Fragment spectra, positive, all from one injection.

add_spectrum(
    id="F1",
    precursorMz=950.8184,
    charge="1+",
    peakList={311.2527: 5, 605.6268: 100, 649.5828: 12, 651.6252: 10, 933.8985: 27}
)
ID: Tentative composition C61H108NO6+. RT = 28.0 min

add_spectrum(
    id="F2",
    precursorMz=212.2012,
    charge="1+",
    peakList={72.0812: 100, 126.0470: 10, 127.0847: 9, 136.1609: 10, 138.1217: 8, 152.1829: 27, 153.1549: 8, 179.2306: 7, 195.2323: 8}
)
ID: Tentative composition C13H26NO+. Confidence 0.88. RT = 28.1 min

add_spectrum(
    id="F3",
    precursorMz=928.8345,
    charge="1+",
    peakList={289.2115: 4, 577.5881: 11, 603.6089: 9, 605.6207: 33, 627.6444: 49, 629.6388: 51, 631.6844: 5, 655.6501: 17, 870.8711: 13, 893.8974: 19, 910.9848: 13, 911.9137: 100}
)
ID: Assigned ions: 627.6444 C44H83O+, 603.6089 C41H79O2+. Tentative composition C59H110NO6+. RT = 28.4 min

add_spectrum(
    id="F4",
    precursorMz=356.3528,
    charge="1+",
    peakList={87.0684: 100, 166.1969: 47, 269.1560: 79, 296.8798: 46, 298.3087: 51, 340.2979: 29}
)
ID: Composition C22H46NO2+; not identified further. RT = 28.2 min

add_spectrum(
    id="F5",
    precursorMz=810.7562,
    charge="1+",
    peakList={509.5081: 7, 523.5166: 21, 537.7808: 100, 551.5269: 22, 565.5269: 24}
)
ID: Tentative composition C50H100NO6+. Much of the strong signal is not assigned to this ion. RT = 28.0 min

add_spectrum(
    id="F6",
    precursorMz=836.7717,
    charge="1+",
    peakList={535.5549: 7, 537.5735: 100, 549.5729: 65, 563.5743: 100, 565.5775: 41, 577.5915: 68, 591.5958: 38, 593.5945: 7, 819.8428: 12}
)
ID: Tentative composition C52H102NO6+. A better scan would help confirm this. RT = 27.9 min

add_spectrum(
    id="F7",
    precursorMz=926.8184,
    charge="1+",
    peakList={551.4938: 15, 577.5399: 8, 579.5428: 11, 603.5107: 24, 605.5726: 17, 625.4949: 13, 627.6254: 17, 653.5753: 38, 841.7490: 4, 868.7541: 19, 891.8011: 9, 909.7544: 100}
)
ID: Tentative composition C59H108NO6+. Much of the strong signal is not assigned to this ion. RT = 28.1 min

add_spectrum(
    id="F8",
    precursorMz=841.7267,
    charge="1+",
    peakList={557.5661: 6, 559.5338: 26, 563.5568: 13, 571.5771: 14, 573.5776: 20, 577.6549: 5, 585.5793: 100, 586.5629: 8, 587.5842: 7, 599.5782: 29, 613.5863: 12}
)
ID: Composition C52H98NaO6+; not identified further. A better scan would help confirm this. RT = 28.1 min

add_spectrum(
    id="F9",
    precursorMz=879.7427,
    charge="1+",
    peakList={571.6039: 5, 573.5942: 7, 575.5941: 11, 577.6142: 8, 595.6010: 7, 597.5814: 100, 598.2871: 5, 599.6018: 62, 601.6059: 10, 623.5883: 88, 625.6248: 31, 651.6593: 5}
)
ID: Composition C55H100NaO6+; not identified further. A better scan would help confirm this. RT = 27.9 min

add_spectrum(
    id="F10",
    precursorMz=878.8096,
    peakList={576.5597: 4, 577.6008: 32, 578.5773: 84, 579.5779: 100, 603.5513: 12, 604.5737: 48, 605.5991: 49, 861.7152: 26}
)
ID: Composition C55H106NO6+; not identified further. What was isolated is the M+2 isotope of that ion. RT = 28.2 min

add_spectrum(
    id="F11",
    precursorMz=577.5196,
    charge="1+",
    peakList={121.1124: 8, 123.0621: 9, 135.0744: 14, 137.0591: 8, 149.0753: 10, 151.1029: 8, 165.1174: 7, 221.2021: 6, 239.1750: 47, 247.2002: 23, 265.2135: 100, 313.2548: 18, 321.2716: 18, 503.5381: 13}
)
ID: Tentative composition C37H69O4+. A better scan would help confirm this. Much of the strong signal is not assigned to this ion. RT = 28.3 min

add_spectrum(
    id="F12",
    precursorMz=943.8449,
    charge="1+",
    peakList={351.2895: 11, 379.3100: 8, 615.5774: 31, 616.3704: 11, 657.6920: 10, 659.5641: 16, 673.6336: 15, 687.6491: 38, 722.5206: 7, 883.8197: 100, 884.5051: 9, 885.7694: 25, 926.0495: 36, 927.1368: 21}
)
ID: Tentative composition C59H111N2O6+. Another ion of the same compound would help confirm this. RT = 28.2 min

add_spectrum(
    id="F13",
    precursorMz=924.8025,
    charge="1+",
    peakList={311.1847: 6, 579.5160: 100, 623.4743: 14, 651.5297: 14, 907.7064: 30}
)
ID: Tentative composition C59H106NO6+. RT = 28.0 min

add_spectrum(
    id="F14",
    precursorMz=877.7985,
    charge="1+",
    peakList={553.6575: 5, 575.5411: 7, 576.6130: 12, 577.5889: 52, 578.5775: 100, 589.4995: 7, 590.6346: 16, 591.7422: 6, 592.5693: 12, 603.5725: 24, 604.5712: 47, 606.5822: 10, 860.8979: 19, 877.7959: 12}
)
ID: Tentative composition C54H105N2O6+. Another ion of the same compound would help confirm this. RT = 28.1 min

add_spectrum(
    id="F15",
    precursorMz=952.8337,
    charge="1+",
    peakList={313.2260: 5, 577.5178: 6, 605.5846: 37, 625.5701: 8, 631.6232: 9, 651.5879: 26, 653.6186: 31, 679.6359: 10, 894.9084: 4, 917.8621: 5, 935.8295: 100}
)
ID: Composition C61H110NO6+; not identified further. A better scan would help confirm this. RT = 28.1 min

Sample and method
Species: Homo sapiens
Acquired on: LTQ Orbitrap Velos
Study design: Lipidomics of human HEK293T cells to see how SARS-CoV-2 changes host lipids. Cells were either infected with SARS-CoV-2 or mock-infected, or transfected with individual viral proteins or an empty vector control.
Sample metadata: time: 48 h; strain: HEK293T; material: cells; treatment: viral protein NSP4 plasmid
Project: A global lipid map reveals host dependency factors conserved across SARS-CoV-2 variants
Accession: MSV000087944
